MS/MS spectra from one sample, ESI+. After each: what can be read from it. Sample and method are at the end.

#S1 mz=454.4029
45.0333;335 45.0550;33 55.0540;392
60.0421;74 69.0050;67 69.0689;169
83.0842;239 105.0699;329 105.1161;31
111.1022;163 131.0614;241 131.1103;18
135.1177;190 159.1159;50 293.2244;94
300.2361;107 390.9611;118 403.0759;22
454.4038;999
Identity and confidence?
Ion formula probably C31H52NO+. This scan alone may not settle the call. (p = 0.86). Retention 8.1 min.
Assigned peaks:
  45.0333 = C2H5O+
  55.0540 = C4H7+
  69.0689 = C5H9+
  83.0842 = C6H11+
  105.0699 = C8H9+
  135.1177 = C10H15+
  159.1159 = C12H15+
  454.4038 = C31H52NO+ precursor

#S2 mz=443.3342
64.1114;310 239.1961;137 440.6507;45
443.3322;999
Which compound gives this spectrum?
Ion formula probably C23H48NaO6+. This scan alone may not settle the call. Retention 8.4 min.

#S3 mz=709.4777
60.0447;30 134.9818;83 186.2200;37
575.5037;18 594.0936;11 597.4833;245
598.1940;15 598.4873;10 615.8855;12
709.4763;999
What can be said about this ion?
[M+Na]+ of C38H71O8P; probably CCCCCC=CCC=CCCCCCCCC(=O)OC(COC(=O)CCCCCCCCCCCCCCC)COP(=O)(O)OC or a near isomer. Likely class: Glycerophospholipids. (p = 0.81). Retention 8.5 min.
Assigned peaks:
  134.9818 = CH5NaO4P+
  709.4763 = C38H71NaO8P+ precursor
Structure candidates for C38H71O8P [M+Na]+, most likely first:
  CCCCCC=CCC=CCCCCCCCC(=O)OC(COC(=O)CCCCCCCCCCCCCCC)COP(=O)(O)OC: 0.39
  none of these: 0.61

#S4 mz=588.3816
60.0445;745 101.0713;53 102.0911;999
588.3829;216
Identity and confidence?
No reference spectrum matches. No formula scored well. By mass alone: 101.0713 C4H9N2O+, 60.0445 C2H6NO+. Retention 8.5 min.

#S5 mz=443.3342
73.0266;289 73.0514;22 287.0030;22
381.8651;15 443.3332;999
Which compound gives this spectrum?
Ion formula probably C23H48NaO6+. This scan alone may not settle the call. Retention 8.6 min.

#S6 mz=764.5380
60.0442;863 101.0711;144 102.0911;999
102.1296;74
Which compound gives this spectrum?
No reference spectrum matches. No formula scored well. By mass alone: 101.0711 C4H9N2O+, 60.0442 C2H6NO+. Retention 8.6 min.

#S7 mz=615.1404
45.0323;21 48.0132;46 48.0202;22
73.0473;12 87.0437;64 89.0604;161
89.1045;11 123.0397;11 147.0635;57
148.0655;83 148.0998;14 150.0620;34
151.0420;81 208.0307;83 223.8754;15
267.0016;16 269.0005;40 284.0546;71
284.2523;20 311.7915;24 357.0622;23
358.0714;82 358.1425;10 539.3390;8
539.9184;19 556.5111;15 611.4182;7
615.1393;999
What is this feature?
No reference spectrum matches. No formula scored well. By mass alone: 89.0604 C4H9O2+, 87.0437 C4H7O2+, 45.0323 C2H5O+. Retention 8.8 min.

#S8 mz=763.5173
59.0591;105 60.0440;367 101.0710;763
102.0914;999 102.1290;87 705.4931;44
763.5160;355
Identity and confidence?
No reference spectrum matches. No formula scored well. By mass alone: 101.0710 C4H9N2O+, 60.0440 C2H6NO+, 59.0591 C2H7N2+. Retention 8.8 min.

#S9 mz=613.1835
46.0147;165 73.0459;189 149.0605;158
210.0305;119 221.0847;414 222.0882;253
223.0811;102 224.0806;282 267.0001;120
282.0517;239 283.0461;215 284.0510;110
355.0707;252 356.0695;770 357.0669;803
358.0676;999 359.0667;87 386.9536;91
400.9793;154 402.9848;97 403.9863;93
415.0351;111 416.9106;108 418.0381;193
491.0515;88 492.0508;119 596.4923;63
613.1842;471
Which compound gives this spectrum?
Reads as siloxane background ion. This scan alone may not settle the call. (p = 0.93). Retention 8.8 min.

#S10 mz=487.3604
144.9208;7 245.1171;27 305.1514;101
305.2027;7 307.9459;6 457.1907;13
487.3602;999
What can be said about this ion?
Ion formula probably C25H52NaO7+. This scan alone may not settle the call. Retention 8.9 min.

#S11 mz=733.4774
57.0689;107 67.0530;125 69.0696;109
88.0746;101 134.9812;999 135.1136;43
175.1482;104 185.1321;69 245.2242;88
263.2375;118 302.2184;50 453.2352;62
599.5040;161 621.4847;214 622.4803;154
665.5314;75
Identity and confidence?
Likely the lipid PA 37:4 (C40H71O8P, [M+Na]+). This scan alone may not settle the call. (p = 0.73). Retention 9.0 min.
Assigned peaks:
  57.0689 = C4H9+
  67.0530 = C5H7+
  69.0696 = C5H9+
  134.9812 = CH5NaO4P+
  175.1482 = C13H19+
  185.1321 = C14H17+
  263.2375 = C18H31O+
  453.2352 = C22H39NaO6P+

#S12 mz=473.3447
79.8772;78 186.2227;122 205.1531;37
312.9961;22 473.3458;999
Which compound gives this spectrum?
Ion formula probably C24H50NaO7+. This scan alone may not settle the call. Retention 9.1 min.

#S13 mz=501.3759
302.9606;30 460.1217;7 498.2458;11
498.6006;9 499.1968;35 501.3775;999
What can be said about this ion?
Ion formula probably C26H54NaO7+. This scan alone may not settle the call. Retention 9.1 min.

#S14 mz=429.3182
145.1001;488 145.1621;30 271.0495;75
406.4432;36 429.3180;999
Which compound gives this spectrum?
Ion formula probably C22H46NaO6+. This scan alone may not settle the call. (p = 0.84). Retention 9.1 min.
Assigned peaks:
  145.1001 = C11H13+
  429.3180 = C22H46NaO6+ precursor

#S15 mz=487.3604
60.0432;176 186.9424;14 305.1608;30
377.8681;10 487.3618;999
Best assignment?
Ion formula probably C25H52NaO7+. This scan alone may not settle the call. Retention 9.3 min.

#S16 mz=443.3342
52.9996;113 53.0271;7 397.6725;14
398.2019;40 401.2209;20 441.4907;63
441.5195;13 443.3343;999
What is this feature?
Ion formula probably C23H48NaO6+. This scan alone may not settle the call. Retention 9.3 min.

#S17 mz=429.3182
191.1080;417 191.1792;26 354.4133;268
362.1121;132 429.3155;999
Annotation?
Ion formula probably C22H46NaO6+. This scan alone may not settle the call. Retention 9.5 min.

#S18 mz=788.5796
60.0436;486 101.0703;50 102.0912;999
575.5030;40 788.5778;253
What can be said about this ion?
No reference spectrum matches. No formula scored well. By mass alone: 101.0703 C4H9N2O+, 60.0436 C2H6NO+. Retention 9.5 min.

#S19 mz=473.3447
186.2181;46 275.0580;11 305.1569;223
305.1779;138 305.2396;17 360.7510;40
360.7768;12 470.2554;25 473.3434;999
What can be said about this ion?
Tentatively Hexaethylene glycol monododecyl ether, CCCCCCCCCCCCOCCOCCOCCOCCOCCOCCO or a related isomer (C24H50O7, [M+Na]+). Retention 9.6 min.

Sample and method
Source: Thapsia garganica
Preparation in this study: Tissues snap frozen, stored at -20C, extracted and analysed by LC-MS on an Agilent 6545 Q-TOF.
Dataset: Thapsia Chemical Defense
MassIVE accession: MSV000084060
